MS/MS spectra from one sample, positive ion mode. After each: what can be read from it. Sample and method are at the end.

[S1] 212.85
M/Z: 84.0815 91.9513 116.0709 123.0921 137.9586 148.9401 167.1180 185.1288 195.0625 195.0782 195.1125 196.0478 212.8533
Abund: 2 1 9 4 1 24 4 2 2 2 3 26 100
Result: Not annotated. RT 0.5 min.

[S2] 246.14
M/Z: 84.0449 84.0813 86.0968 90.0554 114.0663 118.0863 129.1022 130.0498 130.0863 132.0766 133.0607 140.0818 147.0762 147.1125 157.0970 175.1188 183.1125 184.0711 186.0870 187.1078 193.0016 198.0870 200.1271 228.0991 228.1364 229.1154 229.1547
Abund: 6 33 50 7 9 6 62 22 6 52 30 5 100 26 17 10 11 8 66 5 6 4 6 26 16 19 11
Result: By mass alone: 140.0818 C6H10N3O+, 129.1022 C6H13N2O+, 114.0663 C4H8N3O+. RT 0.6 min.

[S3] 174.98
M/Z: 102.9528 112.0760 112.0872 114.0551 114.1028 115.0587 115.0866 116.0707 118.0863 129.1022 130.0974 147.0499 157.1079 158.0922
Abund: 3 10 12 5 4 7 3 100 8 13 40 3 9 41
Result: Not annotated. RT 0.7 min.

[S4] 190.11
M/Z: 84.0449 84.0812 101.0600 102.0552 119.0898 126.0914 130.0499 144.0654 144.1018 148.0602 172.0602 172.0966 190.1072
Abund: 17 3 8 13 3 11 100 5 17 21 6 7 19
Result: Unassigned. RT 0.7 min.

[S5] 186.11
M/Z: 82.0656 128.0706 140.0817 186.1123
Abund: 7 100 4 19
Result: By mass alone: 128.0706 C6H10NO2+. RT 0.7 min.

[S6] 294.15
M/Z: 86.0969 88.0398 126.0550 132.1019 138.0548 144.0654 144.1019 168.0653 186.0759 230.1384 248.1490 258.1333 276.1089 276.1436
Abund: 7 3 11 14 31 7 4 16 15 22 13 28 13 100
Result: By mass alone: 144.0654 C6H10NO3+, 138.0548 C7H8NO2+, 132.1019 C6H14NO2+, 86.0969 C5H12N+. RT 0.7 min.

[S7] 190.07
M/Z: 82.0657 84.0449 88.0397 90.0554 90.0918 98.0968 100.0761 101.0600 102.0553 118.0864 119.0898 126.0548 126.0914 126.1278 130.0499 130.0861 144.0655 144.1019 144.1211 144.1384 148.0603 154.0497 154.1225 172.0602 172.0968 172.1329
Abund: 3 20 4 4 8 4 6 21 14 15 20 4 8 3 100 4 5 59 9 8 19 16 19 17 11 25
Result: By mass alone: 144.0655 C6H10NO3+, 130.0499 C5H8NO3+, 118.0864 C5H12NO2+, 102.0553 C4H8NO2+, 101.0600 C5H9O2+, 100.0761 C5H10NO+, 90.0918 C4H12NO+, 84.0449 C4H6NO+. Possible markers: 84.0449 (glutamate or glutamine fragment). RT 0.8 min.

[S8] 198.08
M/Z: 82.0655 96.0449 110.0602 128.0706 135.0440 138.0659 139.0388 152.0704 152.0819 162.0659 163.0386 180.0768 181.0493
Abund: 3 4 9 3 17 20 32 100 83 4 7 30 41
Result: Not annotated. RT 0.8 min.

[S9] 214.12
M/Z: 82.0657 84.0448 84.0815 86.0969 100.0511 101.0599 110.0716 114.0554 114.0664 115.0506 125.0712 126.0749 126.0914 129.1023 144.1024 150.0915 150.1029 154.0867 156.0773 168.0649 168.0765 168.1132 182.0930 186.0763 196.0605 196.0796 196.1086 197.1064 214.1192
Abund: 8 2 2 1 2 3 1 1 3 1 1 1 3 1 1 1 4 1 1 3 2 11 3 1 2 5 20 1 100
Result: By mass alone: 168.1132 C8H14N3O+, 168.0765 C7H10N3O2+, 154.0867 C8H12NO2+, 144.1024 C7H14NO2+, 126.0914 C7H12NO+, 125.0712 C6H9N2O+, 114.0664 C4H8N3O+, 101.0599 C5H9O2+, 86.0969 C5H12N+, 84.0815 C5H10N+, 84.0448 C4H6NO+, 82.0657 C5H8N+. RT 0.8 min.

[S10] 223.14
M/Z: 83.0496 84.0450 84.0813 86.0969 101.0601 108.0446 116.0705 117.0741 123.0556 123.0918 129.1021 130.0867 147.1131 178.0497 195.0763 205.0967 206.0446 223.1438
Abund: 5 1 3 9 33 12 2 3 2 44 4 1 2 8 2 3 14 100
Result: By mass alone: 129.1021 C6H13N2O+, 116.0705 C5H10NO2+. RT 0.8 min.

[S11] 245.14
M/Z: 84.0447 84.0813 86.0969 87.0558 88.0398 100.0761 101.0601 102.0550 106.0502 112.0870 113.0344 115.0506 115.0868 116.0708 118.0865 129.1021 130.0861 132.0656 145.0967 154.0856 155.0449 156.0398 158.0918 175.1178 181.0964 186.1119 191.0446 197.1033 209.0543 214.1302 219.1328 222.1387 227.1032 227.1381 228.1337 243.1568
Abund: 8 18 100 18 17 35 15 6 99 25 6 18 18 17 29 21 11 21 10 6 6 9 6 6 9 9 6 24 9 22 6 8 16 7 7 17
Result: By mass alone: 129.1021 C6H13N2O+, 115.0868 C5H11N2O+, 112.0870 C5H10N3+, 101.0601 C5H9O2+, 100.0761 C5H10NO+, 87.0558 C3H7N2O+, 86.0969 C5H12N+, 84.0813 C5H10N+, 84.0447 C4H6NO+. Possible markers: 86.0969 (leucine or isoleucine immonium), 84.0813 (lysine or pipecolate immonium). RT 0.9 min.

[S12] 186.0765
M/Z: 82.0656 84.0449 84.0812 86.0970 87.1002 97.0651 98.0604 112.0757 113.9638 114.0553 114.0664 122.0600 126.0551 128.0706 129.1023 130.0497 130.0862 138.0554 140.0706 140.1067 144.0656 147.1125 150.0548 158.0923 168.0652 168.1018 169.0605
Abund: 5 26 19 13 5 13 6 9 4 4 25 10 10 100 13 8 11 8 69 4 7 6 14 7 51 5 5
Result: By mass alone: 144.0656 C6H10NO3+, 140.0706 C7H10NO2+, 138.0554 C7H8NO2+, 130.0862 C6H12NO2+, 130.0497 C5H8NO3+, 128.0706 C6H10NO2+, 126.0551 C6H8NO2+, 122.0600 C7H8NO+, 114.0664 C4H8N3O+, 112.0757 C6H10NO+, 98.0604 C5H8NO+, 97.0651 C6H9O+, 84.0812 C5H10N+, 84.0449 C4H6NO+. Possible markers: 84.0812 (lysine or pipecolate immonium), 84.0449 (glutamate or glutamine fragment). RT 0.9 min.

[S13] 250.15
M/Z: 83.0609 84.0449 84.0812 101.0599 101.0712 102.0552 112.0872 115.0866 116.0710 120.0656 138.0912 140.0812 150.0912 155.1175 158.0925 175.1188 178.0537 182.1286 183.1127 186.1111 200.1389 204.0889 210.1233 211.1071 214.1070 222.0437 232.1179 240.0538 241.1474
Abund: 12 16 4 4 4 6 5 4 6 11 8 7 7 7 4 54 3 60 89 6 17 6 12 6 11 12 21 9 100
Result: By mass alone: 83.0609 C4H7N2+. RT 0.9 min.

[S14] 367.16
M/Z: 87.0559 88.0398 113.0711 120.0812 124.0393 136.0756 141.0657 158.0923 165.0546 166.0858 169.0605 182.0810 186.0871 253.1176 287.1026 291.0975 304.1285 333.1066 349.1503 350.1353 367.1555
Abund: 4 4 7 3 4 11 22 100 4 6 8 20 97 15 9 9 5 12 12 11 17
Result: By mass alone: 169.0605 C7H9N2O3+, 158.0923 C6H12N3O2+, 141.0657 C6H9N2O2+, 136.0756 C8H10NO+, 113.0711 C5H9N2O+. RT 1.0 min.

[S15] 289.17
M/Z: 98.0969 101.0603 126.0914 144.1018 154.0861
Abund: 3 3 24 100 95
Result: By mass alone: 154.0861 C8H12NO2+, 144.1018 C7H14NO2+, 126.0914 C7H12NO+. RT 1.0 min.

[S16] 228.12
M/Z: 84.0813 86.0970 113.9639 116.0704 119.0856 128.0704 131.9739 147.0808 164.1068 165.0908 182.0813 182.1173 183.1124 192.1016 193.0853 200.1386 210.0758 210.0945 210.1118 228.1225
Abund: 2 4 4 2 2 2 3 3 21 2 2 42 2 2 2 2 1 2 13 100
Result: By mass alone: 86.0970 C5H12N+. RT 1.0 min.

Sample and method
Sample origin: Homo sapiens
Mass spectrometer: Q Exactive
Material: feces
Method: Q Exactive
Title: AMG SeedGrant
